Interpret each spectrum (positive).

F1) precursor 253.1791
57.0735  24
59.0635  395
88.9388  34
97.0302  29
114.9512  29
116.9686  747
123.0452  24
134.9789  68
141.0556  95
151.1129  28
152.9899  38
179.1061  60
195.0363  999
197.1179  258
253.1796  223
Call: Best ion formula, uncertain: C15H25O3+. This spectrum alone may not be enough to confirm it. Much of the strong signal is not assigned to this ion. Elutes at 0.9 min.

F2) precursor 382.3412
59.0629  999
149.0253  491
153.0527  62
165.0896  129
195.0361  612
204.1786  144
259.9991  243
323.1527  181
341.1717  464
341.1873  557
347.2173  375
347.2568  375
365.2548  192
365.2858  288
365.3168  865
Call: Best ion formula, uncertain: C20H46NO5+. The selected precursor is its M+2 isotope peak. Elutes at 1.4 min.

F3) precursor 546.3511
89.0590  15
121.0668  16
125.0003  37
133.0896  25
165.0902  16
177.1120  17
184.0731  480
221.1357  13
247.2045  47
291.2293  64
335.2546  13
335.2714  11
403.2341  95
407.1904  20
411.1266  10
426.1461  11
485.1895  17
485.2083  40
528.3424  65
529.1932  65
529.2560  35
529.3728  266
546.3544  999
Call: Tentatively the lipid LPC 20:3 (C28H52NO7P, [M+H]+). A better scan would help confirm this. Confidence 0.53. Elutes at 1.5 min.
Peaks: 125.0003 C2H6O4P+; 184.0731 C5H15NO4P+; 247.2045 C17H27O+; 528.3424 C28H51NO6P+ (H2O lost); 546.3544 C28H53NO7P+ (precursor)

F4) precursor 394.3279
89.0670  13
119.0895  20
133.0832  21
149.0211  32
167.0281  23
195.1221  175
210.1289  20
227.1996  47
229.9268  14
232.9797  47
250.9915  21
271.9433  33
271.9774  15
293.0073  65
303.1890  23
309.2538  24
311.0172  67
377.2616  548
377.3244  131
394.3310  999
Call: Best ion formula, uncertain: C22H45NNaO3+. Another ion of the same compound would help confirm this. Elutes at 1.5 min.

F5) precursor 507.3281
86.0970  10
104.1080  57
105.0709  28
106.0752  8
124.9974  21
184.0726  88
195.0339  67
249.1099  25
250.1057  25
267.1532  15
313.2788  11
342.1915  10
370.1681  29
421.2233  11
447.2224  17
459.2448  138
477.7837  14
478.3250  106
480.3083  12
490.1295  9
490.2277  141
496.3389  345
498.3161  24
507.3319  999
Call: Best ion formula, uncertain: C27H48NaO7+. Another ion of the same compound would help confirm this. Elutes at 1.6 min.

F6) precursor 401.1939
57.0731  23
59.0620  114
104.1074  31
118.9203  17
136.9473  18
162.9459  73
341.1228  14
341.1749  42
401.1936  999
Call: Neutral losses: C2H4O2 to 341.1749. Low-mass fragments fit 104.1074 C5H14NO+. Commonly read as 104.1074 (choline), though other structures fit. Elutes at 2.0 min.

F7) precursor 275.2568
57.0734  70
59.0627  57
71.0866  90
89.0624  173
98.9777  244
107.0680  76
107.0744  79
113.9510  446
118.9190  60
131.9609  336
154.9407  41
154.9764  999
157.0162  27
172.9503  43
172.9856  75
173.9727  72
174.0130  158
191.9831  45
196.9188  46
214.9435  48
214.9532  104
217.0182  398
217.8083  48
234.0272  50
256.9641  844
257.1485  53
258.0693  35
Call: Best ion formula, uncertain: C16H35O3+. This spectrum alone may not be enough to confirm it. Much of the strong signal is not assigned to this ion. Elutes at 2.1 min.

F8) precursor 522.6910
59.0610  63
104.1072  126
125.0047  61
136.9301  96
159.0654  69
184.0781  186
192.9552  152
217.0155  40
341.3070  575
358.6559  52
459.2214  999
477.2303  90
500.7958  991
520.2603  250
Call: Low-mass fragments fit 104.1072 C5H14NO+, 59.0610 C2H7N2+. Elutes at 2.4 min.

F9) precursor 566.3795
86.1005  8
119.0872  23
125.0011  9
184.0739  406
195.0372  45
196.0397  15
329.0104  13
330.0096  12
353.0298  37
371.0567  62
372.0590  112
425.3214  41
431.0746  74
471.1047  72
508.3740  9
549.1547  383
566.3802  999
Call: Best ion formula, uncertain: C28H57NO8P+. Elutes at 2.4 min.

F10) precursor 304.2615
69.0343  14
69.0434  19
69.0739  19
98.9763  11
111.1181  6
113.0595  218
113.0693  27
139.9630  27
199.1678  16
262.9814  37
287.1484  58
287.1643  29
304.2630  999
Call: Best ion formula, uncertain: C18H35NNaO+. Another ion of the same compound would help confirm this. Elutes at 2.8 min.

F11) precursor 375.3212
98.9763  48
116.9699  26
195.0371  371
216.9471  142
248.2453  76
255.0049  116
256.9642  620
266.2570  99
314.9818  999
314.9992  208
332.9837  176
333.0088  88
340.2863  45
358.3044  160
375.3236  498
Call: Best ion formula, uncertain: C23H44NaO2+. Another ion of the same compound would help confirm this. Much of the strong signal is not assigned to this ion. Elutes at 2.8 min.

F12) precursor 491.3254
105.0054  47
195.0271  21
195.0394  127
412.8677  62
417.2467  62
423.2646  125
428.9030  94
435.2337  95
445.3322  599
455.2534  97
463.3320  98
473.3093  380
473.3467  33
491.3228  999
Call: Neutral losses: CO to 463.3320, C5H8 to 423.2646. Elutes at 2.9 min.

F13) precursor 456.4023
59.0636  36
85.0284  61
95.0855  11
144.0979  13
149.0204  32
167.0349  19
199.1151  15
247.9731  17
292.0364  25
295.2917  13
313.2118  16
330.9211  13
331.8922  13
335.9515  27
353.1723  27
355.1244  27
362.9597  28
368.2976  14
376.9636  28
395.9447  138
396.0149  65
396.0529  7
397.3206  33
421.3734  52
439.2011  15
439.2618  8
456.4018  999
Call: Best ion formula, uncertain: C27H54NO4+. Elutes at 3.2 min.

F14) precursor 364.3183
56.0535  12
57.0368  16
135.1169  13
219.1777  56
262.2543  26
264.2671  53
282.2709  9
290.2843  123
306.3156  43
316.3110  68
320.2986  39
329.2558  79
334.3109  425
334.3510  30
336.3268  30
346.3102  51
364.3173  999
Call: Neutral losses: H2O to 346.3102, CH2O to 334.3109. Ranked ion formulas (unconfirmed): C23H42NO2+, score 0.93. Top candidate: [M+H]+ of C23H41NO2. If C23H42NO2+: assigned ions: 346.3102 C23H40NO+, 336.3268 C22H42NO+, 334.3109 C22H40NO+, 306.3156 C21H40N+, 290.2843 C20H36N+, 262.2543 C18H32N+. Elutes at 4.6 min.

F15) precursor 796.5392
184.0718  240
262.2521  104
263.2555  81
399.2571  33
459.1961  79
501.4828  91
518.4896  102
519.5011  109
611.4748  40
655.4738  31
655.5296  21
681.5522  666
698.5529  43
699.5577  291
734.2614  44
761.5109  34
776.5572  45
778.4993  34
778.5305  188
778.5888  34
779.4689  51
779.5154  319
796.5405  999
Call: Neutral losses: NH3 to 779.5154, H2O to 778.5305. Elutes at 4.6 min.

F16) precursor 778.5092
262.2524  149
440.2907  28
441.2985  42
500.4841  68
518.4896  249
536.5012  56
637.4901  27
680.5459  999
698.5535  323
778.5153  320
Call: Tentatively the lipid SHexCer 34:2;O2 (C40H75NO11S, [M+H]+). Confidence 0.59. Elutes at 4.6 min.
Peaks: 262.2524 C18H32N+; 536.5012 C34H66NO3+; 680.5459 C40H74NO7+ (H2O4S lost); 698.5535 C40H76NO8+ (SO3 lost); 778.5153 C40H76NO11S+ (precursor)

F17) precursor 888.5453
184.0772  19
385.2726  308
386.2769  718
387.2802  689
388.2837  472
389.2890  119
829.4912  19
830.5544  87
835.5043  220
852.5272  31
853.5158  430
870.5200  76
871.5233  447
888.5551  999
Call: Neutral losses: NH3 to 871.5233, H2O + NH3 to 853.5158. Elutes at 4.7 min.

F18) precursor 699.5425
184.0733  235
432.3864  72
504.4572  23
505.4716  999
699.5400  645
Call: Best ion formula, uncertain: C39H76N2O6P+. A better scan would help confirm this. Confidence 0.74. Elutes at 4.9 min.
Peaks: 184.0733 C5H15NO4P+; 432.3864 C28H50NO2+; 505.4716 C32H61N2O2+; 699.5400 C39H76N2O6P+ (precursor)

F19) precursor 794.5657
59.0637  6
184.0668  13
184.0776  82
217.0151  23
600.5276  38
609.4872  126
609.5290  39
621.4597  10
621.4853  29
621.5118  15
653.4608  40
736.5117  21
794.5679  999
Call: Ion C45H81NO8P+, likely [M+H]+ of C45H80NO8P; structure open. Class: Glycerophospholipids. Confidence 0.80. Elutes at 5.1 min.
Peaks: 609.5290 C44H67N+•; 621.4853 C34H70O7P+; 794.5679 C45H81NO8P+ (precursor)

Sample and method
Organism or sample type: Mus musculus
This injection: method: positive ion mode; material: Kidney; health: control; genotype: db/m control
Dataset: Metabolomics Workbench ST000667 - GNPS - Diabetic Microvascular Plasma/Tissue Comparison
